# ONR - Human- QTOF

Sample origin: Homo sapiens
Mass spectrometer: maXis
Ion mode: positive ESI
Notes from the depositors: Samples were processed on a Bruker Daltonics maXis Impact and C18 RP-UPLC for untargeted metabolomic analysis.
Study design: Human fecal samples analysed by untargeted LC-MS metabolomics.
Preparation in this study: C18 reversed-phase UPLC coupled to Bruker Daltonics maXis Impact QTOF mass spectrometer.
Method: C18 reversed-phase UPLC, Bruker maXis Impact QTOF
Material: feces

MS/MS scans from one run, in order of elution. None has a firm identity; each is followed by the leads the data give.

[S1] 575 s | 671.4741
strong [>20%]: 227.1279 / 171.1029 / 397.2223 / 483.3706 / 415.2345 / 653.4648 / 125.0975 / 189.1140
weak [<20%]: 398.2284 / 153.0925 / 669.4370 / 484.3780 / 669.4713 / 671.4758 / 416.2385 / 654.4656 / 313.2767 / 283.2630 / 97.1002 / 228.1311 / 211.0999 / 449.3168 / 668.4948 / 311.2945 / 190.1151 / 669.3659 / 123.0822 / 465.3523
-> Tentative composition C37H67O10+.
Peak formulas, by exact mass: 653.4648 C37H65O9+ (loss of H2O); 483.3706 C28H51O6+; 449.3168 C23H45O8+; 415.2345 C21H35O8+; 397.2223 C21H33O7+; 313.2767 C19H37O3+; 311.2945 C20H39O2+; 283.2630 C18H35O2+; 227.1279 C12H19O4+; 211.0999 C11H15O4+; 189.1140 C9H17O4+; 171.1029 C9H15O3+; 153.0925 C9H13O2+; 125.0975 C8H13O+; 123.0822 C8H11O+; 97.1002 C7H13+

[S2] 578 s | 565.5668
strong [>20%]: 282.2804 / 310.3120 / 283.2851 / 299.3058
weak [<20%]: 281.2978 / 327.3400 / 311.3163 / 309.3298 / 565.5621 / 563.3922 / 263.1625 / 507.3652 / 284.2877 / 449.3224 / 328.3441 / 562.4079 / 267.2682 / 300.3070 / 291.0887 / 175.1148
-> Likely N-[2-(hexadecanoylamino)ethyl]octadecanamide, CCCCCCCCCCCCCCCCCC(=O)NCCNC(=O)CCCCCCCCCCCCCCC or a close isomer (C36H72N2O2, [M+H]+).
Peak formulas, by exact mass: 327.3400 C20H43N2O+; 310.3120 C20H40NO+; 309.3298 C20H41N2+; 299.3058 C18H39N2O+; 282.2804 C18H36NO+; 281.2978 C18H37N2+
Possible structures for C36H72N2O2 [M+H]+ (probability): N-[2-(hexadecanoylamino)ethyl]octadecanamide, CCCCCCCCCCCCCCCCCC(=O)NCCNC(=O)CCCCCCCCCCCCCCC: 73%; something else: 27%

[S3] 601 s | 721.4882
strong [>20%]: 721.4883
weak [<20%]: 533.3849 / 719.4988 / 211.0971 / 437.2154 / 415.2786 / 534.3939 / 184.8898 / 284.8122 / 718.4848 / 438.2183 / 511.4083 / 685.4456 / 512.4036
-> Tentative composition C39H70NaO10+.
Peak formulas, by exact mass: 721.4883 C39H70NaO10+ (precursor); 511.4083 C30H55O6+; 437.2154 C21H34NaO8+

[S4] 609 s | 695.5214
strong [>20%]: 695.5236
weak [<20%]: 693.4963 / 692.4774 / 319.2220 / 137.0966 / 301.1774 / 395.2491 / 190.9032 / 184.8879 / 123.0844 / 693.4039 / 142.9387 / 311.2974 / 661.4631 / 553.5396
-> Tentative composition C42H72NaO6+. This ion alone may not settle the call.

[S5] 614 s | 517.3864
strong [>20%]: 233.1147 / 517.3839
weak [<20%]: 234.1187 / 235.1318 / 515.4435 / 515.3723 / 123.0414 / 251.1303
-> C30H54NaO5+; most likely C30H54O5 as [M+Na]+. No structure assigned.
Peak formulas, by exact mass: 517.3839 C30H54NaO5+ (precursor); 251.1303 C14H19O4+; 233.1147 C12H18NaO3+; 123.0414 C5H8NaO2+

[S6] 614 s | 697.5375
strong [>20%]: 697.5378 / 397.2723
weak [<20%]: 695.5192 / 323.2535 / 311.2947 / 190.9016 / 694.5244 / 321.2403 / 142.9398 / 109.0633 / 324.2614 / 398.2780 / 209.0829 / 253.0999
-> Tentative composition C42H74NaO6+. A better scan would help confirm this.

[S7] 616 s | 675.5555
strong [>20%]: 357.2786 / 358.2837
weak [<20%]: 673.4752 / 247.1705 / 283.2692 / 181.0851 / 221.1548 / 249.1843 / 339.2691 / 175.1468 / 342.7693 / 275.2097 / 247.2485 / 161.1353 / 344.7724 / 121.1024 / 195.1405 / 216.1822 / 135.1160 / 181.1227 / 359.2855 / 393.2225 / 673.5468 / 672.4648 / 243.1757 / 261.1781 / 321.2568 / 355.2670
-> C42H75O6+; most likely C42H74O6 as [M+H]+. No structure assigned.
Peak formulas, by exact mass: 357.2786 C24H37O2+; 339.2691 C24H35O+; 249.1843 C16H25O2+; 247.1705 C16H23O2+; 243.1757 C17H23O+; 221.1548 C14H21O2+; 195.1405 C12H19O2+; 181.1227 C11H17O2+; 181.0851 C10H13O3+; 161.1353 C12H17+; 135.1160 C10H15+; 121.1024 C9H13+
Possible structures for C42H74O6 [M+H]+ (probability): CCCCCCC(O)CCCCCCCCCCC(=O)OC1CCC2(C)C(CCC3C2CC(O)C2(C)C(C(C)CCC(=O)O)CCC32)C1 (in silico): 8%; CCCCCCC(O)CCCCCCCCCCC(=O)OC1CCC2(C)C(C1)CC(O)C1C2CCC2(C)C(C(C)CCC(=O)O)CCC12 (in silico): 6%; something else: 86%

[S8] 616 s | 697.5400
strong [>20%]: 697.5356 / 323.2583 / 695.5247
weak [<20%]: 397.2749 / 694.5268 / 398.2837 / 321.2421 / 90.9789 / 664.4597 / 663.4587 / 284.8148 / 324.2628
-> C42H74NaO6+; most likely C42H74O6 as [M+Na]+. No structure assigned.
Peak formulas, by exact mass: 697.5356 C42H74NaO6+ (precursor); 397.2749 C24H38NaO3+; 90.9789 C3NaO2+
Possible structures for C42H74O6 [M+Na]+ (probability): CCCCCCC(O)CCCCCCCCCCC(=O)OC1CCC2(C)C(CCC3C2CC(O)C2(C)C(C(C)CCC(=O)O)CCC32)C1 (in silico): 14%; CCCCCCC(O)CCCCCCCCCCC(=O)OC1CCC2(C)C(C1)CC(O)C1C2CCC2(C)C(C(C)CCC(=O)O)CCC12 (in silico): 4%; something else: 82%

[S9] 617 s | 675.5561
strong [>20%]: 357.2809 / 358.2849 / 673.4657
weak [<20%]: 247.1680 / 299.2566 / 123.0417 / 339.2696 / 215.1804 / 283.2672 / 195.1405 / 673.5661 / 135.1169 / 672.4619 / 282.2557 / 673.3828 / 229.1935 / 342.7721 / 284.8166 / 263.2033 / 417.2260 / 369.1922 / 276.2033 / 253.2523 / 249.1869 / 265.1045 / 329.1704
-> C42H75O6+; most likely C42H74O6 as [M+H]+. No structure assigned. A better scan would help confirm this.
Peak formulas, by exact mass: 357.2809 C24H37O2+; 339.2696 C24H35O+; 299.2566 C18H35O3+; 283.2672 C18H35O2+; 263.2033 C17H27O2+; 253.2523 C17H33O+; 247.1680 C16H23O2+; 215.1804 C16H23+; 195.1405 C12H19O2+; 135.1169 C10H15+
Possible structures for C42H74O6 [M+H]+ (probability): CCCCCCC(O)CCCCCCCCCCC(=O)OC1CCC2(C)C(CCC3C2CC(O)C2(C)C(C(C)CCC(=O)O)CCC32)C1 (in silico): 7%; CCCCCCC(O)CCCCCCCCCCC(=O)OC1CCC2(C)C(C1)CC(O)C1C2CCC2(C)C(C(C)CCC(=O)O)CCC12 (in silico): 5%; something else: 88%

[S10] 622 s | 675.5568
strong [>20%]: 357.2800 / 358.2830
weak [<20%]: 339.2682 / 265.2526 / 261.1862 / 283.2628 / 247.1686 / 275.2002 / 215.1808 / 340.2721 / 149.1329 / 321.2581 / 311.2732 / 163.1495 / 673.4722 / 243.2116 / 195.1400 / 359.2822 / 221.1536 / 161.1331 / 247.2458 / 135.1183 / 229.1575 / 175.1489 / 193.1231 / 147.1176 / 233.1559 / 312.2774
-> C42H75O6+; most likely C42H74O6 as [M+H]+. No structure assigned.
Peak formulas, by exact mass: 357.2800 C24H37O2+; 339.2682 C24H35O+; 321.2581 C24H33+; 311.2732 C23H35+; 283.2628 C18H35O2+; 275.2002 C18H27O2+; 265.2526 C18H33O+; 261.1862 C17H25O2+; 247.1686 C16H23O2+; 215.1808 C16H23+; 163.1495 C12H19+; 149.1329 C11H17+
Possible structures for C42H74O6 [M+H]+ (probability): CCCCCCC(O)CCCCCCCCCCC(=O)OC1CCC2(C)C(CCC3C2CC(O)C2(C)C(C(C)CCC(=O)O)CCC32)C1 (in silico): 8%; CCCCCCC(O)CCCCCCCCCCC(=O)OC1CCC2(C)C(C1)CC(O)C1C2CCC2(C)C(C(C)CCC(=O)O)CCC12 (in silico): 6%; something else: 86%

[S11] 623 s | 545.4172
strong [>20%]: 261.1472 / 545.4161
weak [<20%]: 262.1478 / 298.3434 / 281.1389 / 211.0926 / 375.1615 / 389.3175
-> C32H58NaO5+; most likely C32H58O5 as [M+Na]+. No structure assigned.
Possible structures for C32H58O5 [M+Na]+ (probability): CCCCCCCCCCCCCCCCCC(=O)OC1CCC(C)C23OC(C)C(CC(O)C12C)C3O (in silico): 4%; CCCCCCCCCCCCCCCCCC(=O)OC1CCC(O)C2CC(=O)OC(C)CCCCC12 (in silico): 3%; CCCCCCCCCCCCCCCCCOC1OC2OC3(C)CCC4C(C)CCC(C1C)C24OO3 (in silico): 3%; something else: 90%

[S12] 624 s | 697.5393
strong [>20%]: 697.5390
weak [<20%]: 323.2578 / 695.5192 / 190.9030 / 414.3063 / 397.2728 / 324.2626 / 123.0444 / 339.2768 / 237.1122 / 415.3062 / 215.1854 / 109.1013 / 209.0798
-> C42H74NaO6+; most likely C42H74O6 as [M+Na]+. No structure assigned.

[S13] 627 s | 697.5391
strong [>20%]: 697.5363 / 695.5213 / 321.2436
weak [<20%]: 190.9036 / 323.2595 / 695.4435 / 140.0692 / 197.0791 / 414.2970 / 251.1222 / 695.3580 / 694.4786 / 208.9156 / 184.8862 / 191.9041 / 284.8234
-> Tentative composition C42H74NaO6+. A better scan would help confirm this.

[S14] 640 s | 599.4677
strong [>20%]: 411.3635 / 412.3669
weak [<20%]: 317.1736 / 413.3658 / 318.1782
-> C38H63O5+; most likely C38H62O5 as [M+H]+. No structure assigned.
Peak formulas, by exact mass: 411.3635 C29H47O+; 317.1736 C19H25O4+
Possible structures for C38H62O5 [M+H]+ (probability): CCC(CCC(C)C1CCC2C3C(=O)C=C4CC(OC(=O)CCCCCCCC(=O)O)CCC4(C)C3CCC12C)C(C)C (in silico): 15%; something else: 85%

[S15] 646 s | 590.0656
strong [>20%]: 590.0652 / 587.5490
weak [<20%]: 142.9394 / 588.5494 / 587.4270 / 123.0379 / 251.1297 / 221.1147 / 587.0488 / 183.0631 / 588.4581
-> Likely inorganic or metal-containing ion. A better scan would help confirm this.

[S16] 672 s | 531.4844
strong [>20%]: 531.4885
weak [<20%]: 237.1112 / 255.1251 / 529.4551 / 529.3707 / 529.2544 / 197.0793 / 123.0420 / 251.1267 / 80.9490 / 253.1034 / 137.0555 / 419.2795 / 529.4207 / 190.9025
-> Ion formula C32H64N2NaO2+; adduct and structure open. This ion alone may not settle the call.

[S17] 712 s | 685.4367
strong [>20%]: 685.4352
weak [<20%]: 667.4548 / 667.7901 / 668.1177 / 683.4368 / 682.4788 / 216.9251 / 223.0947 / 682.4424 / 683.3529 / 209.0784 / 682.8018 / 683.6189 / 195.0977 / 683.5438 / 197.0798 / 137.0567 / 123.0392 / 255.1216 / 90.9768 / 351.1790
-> Ion formula C42H63NaO4P+; adduct and structure open. This ion alone may not settle the call.

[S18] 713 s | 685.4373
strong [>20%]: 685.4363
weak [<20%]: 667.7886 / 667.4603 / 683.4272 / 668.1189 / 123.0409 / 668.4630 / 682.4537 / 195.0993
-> Ion formula C42H63NaO4P+; adduct and structure open. This ion alone may not settle the call.

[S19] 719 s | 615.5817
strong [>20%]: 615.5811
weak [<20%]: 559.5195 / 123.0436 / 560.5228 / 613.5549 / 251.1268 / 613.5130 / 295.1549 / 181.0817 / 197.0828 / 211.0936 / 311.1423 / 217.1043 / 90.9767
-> Tentatively CCCCCCCCCCCCCCCCCC(=O)NCCNC(=O)CCCCCCCCCCCCCCCCC or a related isomer (C38H76N2O2, [M+Na]+). This ion alone may not settle the call.
Peak formulas, by exact mass: 615.5811 C38H76N2NaO2+ (precursor); 559.5195 C34H68N2NaO2+ (loss of C4H8)
